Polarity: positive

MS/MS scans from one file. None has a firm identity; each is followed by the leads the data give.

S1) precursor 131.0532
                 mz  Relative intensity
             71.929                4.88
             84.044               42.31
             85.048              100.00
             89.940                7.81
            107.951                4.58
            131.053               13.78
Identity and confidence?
Losses from the precursor: CH2O2 to 85.048.

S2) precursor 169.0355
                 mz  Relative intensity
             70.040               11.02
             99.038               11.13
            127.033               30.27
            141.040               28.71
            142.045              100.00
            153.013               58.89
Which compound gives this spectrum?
The ion is C5H5N4O3+. Much of the strong signal is not assigned to this ion.

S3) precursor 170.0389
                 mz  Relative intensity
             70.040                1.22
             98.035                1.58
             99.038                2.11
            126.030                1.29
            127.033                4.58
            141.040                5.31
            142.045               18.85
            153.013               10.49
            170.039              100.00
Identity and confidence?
Losses from the precursor: NH3 to 153.013, CO to 142.045, HNCO to 127.033. Low-mass fragments fit 98.035 C3H4N3O+, 70.040 C2H4N3+.

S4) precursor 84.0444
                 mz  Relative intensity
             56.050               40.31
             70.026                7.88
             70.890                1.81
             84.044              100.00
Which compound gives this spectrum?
Losses from the precursor: CO to 56.050. Low-mass fragments fit 56.050 C3H6N+. Tentative formulas, best first: C4H6NO+ (40% of fragment height).

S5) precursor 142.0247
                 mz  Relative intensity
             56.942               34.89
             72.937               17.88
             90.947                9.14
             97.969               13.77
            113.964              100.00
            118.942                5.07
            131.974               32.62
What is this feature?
Likely inorganic or metal-containing ion.

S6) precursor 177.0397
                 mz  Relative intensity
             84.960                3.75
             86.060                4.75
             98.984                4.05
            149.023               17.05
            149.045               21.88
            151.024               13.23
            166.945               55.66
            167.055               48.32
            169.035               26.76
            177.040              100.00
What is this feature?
Losses from the precursor: CO to 149.045. Low-mass fragments fit 149.045 C5H9O5+.

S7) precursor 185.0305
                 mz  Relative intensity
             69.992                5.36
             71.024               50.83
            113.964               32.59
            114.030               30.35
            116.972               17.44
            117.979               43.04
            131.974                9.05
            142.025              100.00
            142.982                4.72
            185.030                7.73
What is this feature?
Ion C5H5N4O4+, likely [M+H]+ of C5H4N4O4; structure open.
Peaks:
69.992 C2NO2+
71.024 C2H3N2O+
114.030 C3H4N3O2+ (C2HNO2 lost)
142.025 C4H4N3O3+ (HNCO lost)
185.030 C5H5N4O4+ (precursor)
Candidates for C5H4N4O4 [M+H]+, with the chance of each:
0.18 1,3,6,8-Tetraazaspiro[4.4]nonane-2,4,7,9-tetrone, O=C1NC(=O)C2(N1)NC(=O)NC2=O
0.06 5-Hydroxyisourate, O=C1N=C(O)C2(O)NC(O)=NC2=N1
0.03 4-hydroxy-3,9-dihydropurine-2,6,8-trione, O=C1N=C2C(=O)NC(=O)NC2(O)N1
0.03 O=C1NC(=O)N2C(=O)NC(=O)C2N1 (in silico)
0.70 other

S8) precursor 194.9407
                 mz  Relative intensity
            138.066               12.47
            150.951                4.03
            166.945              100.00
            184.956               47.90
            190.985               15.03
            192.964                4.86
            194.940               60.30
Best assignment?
Likely inorganic or metal-containing ion.

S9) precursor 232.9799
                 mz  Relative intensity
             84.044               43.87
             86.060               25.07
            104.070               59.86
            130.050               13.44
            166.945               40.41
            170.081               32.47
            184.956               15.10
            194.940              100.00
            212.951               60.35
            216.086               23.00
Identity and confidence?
No annotation.

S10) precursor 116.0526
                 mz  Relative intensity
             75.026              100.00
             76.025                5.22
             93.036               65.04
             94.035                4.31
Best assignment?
Probably not a sample metabolite as such: aluminium adduct ion, AlC3H9N2O+.

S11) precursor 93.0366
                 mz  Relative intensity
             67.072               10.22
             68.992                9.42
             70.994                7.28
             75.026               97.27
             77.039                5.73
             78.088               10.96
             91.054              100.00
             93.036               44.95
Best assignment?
Losses from the precursor: H2O to 75.026.

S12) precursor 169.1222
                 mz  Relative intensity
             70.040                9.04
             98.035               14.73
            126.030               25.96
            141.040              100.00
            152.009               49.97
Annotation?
Low-mass fragments fit 98.035 C3H4N3O+.

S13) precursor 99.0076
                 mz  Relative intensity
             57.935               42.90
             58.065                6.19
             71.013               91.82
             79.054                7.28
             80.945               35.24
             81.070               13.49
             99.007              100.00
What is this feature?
Ion formula probably C4H3O3+.
Peaks:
71.013 C3H3O2+ (CO lost)
99.007 C4H3O3+ (precursor)

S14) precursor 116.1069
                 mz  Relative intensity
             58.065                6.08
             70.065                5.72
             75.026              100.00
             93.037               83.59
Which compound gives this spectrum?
Low-mass fragments fit 70.065 C4H8N+, 58.065 C3H8N+.

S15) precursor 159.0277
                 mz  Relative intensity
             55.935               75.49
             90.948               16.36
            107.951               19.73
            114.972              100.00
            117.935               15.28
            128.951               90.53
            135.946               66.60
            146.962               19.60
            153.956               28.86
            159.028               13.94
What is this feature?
Likely inorganic or metal-containing ion.

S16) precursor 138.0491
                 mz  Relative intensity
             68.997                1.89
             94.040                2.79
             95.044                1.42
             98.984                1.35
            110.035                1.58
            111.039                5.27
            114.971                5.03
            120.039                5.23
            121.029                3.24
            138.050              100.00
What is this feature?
Losses from the precursor: H2O to 120.039, HCN to 111.039, HNCO to 95.044.

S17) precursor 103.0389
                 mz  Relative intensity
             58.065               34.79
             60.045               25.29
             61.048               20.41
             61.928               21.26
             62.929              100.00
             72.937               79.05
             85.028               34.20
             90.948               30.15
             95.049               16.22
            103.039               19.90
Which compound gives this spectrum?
Ion C4H7O3+, likely [M+H]+ of C4H6O3; structure open. Much of the strong signal is not assigned to this ion.

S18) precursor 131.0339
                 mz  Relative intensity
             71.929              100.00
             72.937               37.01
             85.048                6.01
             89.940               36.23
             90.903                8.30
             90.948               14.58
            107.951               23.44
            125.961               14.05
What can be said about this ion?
Ion formula probably C5H7O4+. Much of the strong signal is not assigned to this ion.

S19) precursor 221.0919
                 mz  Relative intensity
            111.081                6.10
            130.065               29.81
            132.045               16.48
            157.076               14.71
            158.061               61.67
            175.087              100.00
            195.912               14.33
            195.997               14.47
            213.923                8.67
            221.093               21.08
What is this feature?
Tentatively Oxindolylalanine, NC(CC1C(=O)Nc2ccccc21)C(=O)O (C11H12N2O3, [M+H]+).
Peaks:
111.081 C7H11O+
130.065 C9H8N+ (C2H5NO3 lost)
132.045 C8H6NO+ (C3H7NO2 lost)
157.076 C10H9N2+ (CH2O2 + H2O lost)
158.061 C10H8NO+ (CH5NO2 lost)
175.087 C10H11N2O+ (CH2O2 lost)
221.093 C11H13N2O3+ (precursor)
Candidates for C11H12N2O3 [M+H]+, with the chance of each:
0.61 Oxindolylalanine, NC(CC1C(=O)Nc2ccccc21)C(=O)O
0.04 O=C(O)C1CC2c3ccccc3NOC2N1
0.04 2-(3-amino-2-oxo-3,4-dihydro-1H-quinolin-4-yl)acetic acid, NC1C(=O)Nc2ccccc2C1CC(=O)O
0.03 O=C(O)C1CC2(O)c3ccccc3NC2N1
0.28 other

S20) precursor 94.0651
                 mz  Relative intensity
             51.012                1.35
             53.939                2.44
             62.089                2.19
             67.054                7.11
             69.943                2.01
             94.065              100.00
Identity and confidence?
The ion is C6H8N+.

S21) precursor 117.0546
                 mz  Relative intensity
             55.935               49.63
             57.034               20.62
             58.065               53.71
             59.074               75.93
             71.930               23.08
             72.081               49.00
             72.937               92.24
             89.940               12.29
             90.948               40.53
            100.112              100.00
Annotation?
Ion formula probably C5H9O3+. Much of the strong signal is not assigned to this ion.

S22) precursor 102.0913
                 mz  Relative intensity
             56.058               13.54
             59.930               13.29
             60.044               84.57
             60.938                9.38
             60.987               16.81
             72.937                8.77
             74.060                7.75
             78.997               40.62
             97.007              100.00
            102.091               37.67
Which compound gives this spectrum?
Ion formula probably C5H12NO+. This spectrum alone may not be enough to confirm it. Much of the strong signal is not assigned to this ion.

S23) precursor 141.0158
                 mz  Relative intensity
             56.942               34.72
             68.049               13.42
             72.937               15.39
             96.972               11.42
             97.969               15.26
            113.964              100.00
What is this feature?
Likely inorganic or metal-containing ion.

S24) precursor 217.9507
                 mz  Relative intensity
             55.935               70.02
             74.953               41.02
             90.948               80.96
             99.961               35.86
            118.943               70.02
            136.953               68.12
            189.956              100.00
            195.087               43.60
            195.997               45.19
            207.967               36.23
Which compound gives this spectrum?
Likely inorganic or metal-containing ion.

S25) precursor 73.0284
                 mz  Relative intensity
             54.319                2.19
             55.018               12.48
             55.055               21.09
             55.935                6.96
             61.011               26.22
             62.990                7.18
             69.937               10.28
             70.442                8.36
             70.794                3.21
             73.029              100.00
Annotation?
Ion formula probably C3H5O2+.

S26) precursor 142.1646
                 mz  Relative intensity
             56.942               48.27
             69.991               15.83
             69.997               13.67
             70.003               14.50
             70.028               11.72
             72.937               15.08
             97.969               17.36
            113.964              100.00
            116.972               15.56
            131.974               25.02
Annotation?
Likely inorganic or metal-containing ion.

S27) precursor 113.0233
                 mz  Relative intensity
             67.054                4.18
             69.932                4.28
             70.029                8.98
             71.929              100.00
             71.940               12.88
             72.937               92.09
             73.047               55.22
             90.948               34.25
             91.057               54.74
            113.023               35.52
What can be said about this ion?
Ion formula probably C5H5O3+. This spectrum alone may not be enough to confirm it. Much of the strong signal is not assigned to this ion.

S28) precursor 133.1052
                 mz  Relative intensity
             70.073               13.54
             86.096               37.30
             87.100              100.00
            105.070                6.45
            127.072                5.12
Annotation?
Losses from the precursor: CH2O2 to 87.100.

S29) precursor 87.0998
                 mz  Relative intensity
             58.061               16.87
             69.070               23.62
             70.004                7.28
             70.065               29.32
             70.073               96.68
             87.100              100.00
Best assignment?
Losses from the precursor: NH3 to 70.073.

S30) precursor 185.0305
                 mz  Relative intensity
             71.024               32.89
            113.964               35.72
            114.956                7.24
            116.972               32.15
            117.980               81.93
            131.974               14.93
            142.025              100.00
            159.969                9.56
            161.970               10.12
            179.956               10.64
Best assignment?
Ion C5H5N4O4+, likely [M+H]+ of C5H4N4O4; structure open. Much of the strong signal is not assigned to this ion.

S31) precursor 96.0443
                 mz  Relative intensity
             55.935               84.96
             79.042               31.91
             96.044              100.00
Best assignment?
Ion C5H6NO+, likely [M+H]+ of C5H5NO; structure open.

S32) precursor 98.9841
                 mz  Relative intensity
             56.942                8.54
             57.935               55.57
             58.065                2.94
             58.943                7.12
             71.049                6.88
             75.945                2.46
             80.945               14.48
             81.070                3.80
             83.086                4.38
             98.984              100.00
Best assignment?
Likely inorganic or metal-containing ion.

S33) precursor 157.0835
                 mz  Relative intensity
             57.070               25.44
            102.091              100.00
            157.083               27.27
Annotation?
Low-mass fragments fit 57.070 C4H9+.

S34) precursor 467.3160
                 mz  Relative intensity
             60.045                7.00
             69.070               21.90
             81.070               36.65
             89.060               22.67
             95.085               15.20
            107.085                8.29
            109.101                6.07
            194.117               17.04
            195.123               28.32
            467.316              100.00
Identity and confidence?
Low-mass fragments fit 109.101 C8H13+, 107.085 C8H11+, 95.085 C7H11+, 89.060 C4H9O2+, 81.070 C6H9+, 69.070 C5H9+, 60.045 C2H6NO+. Possible markers: 89.060 (polyethylene glycol unit).
